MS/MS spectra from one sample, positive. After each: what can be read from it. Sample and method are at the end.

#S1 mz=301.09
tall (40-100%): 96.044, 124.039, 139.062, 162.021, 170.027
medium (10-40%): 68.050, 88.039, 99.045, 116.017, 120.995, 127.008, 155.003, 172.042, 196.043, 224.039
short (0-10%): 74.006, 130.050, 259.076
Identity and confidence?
Small ions: 130.050 C5H8NO3+, 124.039 C6H6NO2+, 96.044 C5H6NO+, 88.039 C3H6NO2+, 68.050 C4H6N+. No confident formula. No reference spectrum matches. Observed at 8.0 min.

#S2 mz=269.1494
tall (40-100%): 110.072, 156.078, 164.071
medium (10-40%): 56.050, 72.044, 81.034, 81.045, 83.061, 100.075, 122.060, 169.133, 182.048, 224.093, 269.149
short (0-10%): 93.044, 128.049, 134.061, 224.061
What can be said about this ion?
Small ions: 169.133 C9H17N2O+, 122.060 C7H8NO+, 110.072 C5H8N3+, 100.075 C5H10NO+, 93.044 C5H5N2+, 83.061 C4H7N2+, 81.045 C4H5N2+, 81.034 C5H5O+, 72.044 C3H6NO+, 56.050 C3H6N+. Commonly read as 110.072 (histidine immonium), though other structures fit. No confident formula. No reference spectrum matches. Observed at 7.6 min.

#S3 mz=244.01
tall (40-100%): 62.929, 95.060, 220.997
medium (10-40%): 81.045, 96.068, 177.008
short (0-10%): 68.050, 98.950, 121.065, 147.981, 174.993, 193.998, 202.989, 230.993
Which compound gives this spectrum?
Small ions: 95.060 C5H7N2+, 81.045 C4H5N2+. No confident formula. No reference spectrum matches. Observed at 8.7 min.

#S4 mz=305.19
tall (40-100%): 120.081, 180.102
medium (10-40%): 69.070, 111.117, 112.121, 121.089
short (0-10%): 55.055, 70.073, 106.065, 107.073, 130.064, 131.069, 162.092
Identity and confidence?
Small ions: 111.117 C8H15+, 69.070 C5H9+. No confident formula. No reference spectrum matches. Observed at 7.0 min.

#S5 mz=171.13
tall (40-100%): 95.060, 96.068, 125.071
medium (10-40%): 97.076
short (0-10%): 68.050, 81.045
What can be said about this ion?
No confident formula. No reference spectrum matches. Observed at 8.6 min.

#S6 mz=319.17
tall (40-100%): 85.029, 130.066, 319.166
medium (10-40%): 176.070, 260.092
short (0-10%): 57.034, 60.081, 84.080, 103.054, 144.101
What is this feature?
Small ions: 103.054 C8H7+, 85.029 C4H5O2+, 60.081 C3H10N+. Commonly read as 85.029 (the acylcarnitine marker), though other structures fit. No confident formula. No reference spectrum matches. Observed at 7.8 min.

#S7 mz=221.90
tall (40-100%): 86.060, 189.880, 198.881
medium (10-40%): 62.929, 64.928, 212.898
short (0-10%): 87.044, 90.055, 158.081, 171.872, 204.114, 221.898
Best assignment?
Likely inorganic or metal-containing ion. Confidence 0.80. Observed at 8.4 min.

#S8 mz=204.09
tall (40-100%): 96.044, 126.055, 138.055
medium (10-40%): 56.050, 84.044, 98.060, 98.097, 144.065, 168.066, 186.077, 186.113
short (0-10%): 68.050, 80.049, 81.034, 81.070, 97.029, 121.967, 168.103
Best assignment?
Small ions: 98.060 C5H8NO+, 96.044 C5H6NO+, 84.044 C4H6NO+, 81.070 C6H9+, 81.034 C5H5O+, 80.049 C5H6N+, 68.050 C4H6N+, 56.050 C3H6N+. Commonly read as 84.044 (glutamate or glutamine fragment), though other structures fit. No confident formula. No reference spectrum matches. Observed at 7.5 min.

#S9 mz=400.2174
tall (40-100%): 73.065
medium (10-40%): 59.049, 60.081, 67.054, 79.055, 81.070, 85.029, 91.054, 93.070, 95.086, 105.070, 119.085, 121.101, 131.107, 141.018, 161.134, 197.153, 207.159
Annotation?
Small ions: 121.101 C9H13+, 119.085 C9H11+, 105.070 C8H9+, 95.086 C7H11+, 93.070 C7H9+, 91.054 C7H7+, 85.029 C4H5O2+, 81.070 C6H9+, 79.055 C6H7+, 73.065 C4H9O+, 67.054 C5H7+, 60.081 C3H10N+, 59.049 C3H7O+. Commonly read as 85.029 (the acylcarnitine marker), though other structures fit. No confident formula. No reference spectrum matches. Observed at 7.2 min.

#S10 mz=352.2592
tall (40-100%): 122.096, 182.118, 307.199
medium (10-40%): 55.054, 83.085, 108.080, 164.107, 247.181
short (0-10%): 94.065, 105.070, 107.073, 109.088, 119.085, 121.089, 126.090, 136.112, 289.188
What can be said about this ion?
Small ions: 164.107 C10H14NO+, 122.096 C8H12N+, 108.080 C7H10N+, 83.085 C6H11+, 55.054 C4H7+. No confident formula. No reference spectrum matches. Observed at 7.1 min.

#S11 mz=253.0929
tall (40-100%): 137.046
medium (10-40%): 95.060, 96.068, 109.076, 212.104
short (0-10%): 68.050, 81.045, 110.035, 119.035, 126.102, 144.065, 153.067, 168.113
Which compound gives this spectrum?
Small ions: 137.046 C5H5N4O+, 119.035 C5H3N4+, 110.035 C4H4N3O+, 109.076 C6H9N2+, 95.060 C5H7N2+, 68.050 C4H6N+. No confident formula. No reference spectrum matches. Observed at 8.1 min.

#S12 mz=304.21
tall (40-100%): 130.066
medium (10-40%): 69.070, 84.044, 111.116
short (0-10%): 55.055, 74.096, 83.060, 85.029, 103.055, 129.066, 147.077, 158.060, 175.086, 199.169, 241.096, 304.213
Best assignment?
Small ions: 111.116 C8H15+, 103.055 C8H7+, 85.029 C4H5O2+, 84.044 C4H6NO+, 69.070 C5H9+. No confident formula. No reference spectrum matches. Observed at 7.6 min.

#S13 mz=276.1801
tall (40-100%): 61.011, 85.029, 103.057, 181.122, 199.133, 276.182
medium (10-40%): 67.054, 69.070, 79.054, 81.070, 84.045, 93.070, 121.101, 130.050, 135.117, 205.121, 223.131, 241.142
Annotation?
Small ions: 130.050 C5H8NO3+, 93.070 C7H9+, 85.029 C4H5O2+, 84.045 C4H6NO+, 81.070 C6H9+, 79.054 C6H7+, 69.070 C5H9+, 67.054 C5H7+. Commonly read as 84.045 (glutamate or glutamine fragment), though other structures fit. No confident formula. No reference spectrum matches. Observed at 8.4 min.

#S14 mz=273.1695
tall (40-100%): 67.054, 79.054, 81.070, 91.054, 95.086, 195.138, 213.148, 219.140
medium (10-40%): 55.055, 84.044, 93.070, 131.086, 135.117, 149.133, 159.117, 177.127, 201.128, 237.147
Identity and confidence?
Small ions: 159.117 C12H15+, 135.117 C10H15+, 131.086 C10H11+, 95.086 C7H11+, 93.070 C7H9+, 84.044 C4H6NO+, 81.070 C6H9+, 79.054 C6H7+, 67.054 C5H7+, 55.055 C4H7+. Commonly read as 84.044 (glutamate or glutamine fragment), though other structures fit. No confident formula. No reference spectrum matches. Observed at 7.7 min.

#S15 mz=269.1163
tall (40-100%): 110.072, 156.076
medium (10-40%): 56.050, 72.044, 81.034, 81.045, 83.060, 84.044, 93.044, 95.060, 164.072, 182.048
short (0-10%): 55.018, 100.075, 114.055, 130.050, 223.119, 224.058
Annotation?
Small ions: 100.075 C5H10NO+, 95.060 C5H7N2+, 93.044 C5H5N2+, 84.044 C4H6NO+, 83.060 C4H7N2+, 81.045 C4H5N2+, 81.034 C5H5O+, 72.044 C3H6NO+, 56.050 C3H6N+. No confident formula. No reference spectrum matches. Observed at 7.7 min.

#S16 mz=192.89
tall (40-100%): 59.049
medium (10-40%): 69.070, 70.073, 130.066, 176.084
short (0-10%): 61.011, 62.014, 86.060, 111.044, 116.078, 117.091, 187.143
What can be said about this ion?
No confident formula. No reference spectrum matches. Observed at 8.6 min.

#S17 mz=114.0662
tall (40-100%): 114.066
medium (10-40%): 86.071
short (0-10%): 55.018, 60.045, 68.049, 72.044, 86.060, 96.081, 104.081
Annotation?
Small ions: 86.071 C3H8N3+, 86.060 C4H8NO+, 72.044 C3H6NO+, 68.049 C4H6N+, 60.045 C2H6NO+, 55.018 C3H3O+. No confident formula. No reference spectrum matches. Observed at 8.5 min.

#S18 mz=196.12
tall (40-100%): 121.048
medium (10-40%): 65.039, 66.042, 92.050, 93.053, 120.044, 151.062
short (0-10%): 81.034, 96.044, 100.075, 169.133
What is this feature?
No confident formula. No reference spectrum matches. Observed at 7.5 min.

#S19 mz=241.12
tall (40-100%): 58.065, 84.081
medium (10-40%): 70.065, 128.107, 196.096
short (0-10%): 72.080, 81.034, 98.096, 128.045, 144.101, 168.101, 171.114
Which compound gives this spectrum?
Small ions: 128.107 C7H14NO+, 98.096 C6H12N+, 84.081 C5H10N+, 70.065 C4H8N+, 58.065 C3H8N+. Commonly read as 84.081 (lysine or pipecolate immonium), 70.065 (proline immonium), though other structures fit. No confident formula. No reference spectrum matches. Observed at 8.5 min.

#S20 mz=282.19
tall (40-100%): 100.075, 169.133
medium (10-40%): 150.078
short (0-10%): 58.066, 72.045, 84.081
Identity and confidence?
Small ions: 169.133 C9H17N2O+, 100.075 C5H10NO+, 72.045 C3H6NO+. No confident formula. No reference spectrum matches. Observed at 7.3 min.

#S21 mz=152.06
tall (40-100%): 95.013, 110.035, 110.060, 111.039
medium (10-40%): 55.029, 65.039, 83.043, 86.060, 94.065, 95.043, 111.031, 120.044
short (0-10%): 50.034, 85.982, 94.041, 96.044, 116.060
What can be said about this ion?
Small ions: 86.060 C4H8NO+. No confident formula. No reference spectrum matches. Observed at 7.6 min.

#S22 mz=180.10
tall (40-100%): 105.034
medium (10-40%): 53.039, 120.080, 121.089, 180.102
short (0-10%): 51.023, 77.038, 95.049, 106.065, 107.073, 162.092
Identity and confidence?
Small ions: 120.080 C8H10N+, 106.065 C7H8N+, 95.049 C6H7O+, 53.039 C4H5+. Commonly read as 120.080 (phenylalanine immonium), though other structures fit. No confident formula. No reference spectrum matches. Observed at 7.2 min.

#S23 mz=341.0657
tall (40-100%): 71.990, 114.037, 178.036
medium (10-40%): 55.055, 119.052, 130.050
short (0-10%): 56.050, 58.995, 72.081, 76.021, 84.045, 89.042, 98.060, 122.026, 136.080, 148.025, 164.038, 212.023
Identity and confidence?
Small ions: 130.050 C5H8NO3+, 84.045 C4H6NO+, 56.050 C3H6N+. No confident formula. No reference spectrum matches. Observed at 7.3 min.

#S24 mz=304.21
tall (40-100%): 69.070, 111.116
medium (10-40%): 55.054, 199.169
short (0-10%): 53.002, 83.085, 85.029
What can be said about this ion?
Small ions: 111.116 C8H15+, 69.070 C5H9+, 55.054 C4H7+. No confident formula. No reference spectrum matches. Observed at 8.4 min.

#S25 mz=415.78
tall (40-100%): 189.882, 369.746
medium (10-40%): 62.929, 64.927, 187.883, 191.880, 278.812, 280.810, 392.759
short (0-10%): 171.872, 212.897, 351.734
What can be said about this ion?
Likely inorganic or metal-containing ion. Confidence 0.80. Observed at 8.4 min.

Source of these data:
Species: Homo sapiens
Instrument: Q Exactive
Extract: chloroform/methanol/water (1:3:1)
Clinical group: resistant hypertension patients
Smoking: NonSmoker
Method: pHILIC, Q Exactive, positive mode MS/MS
Material: urine
Project: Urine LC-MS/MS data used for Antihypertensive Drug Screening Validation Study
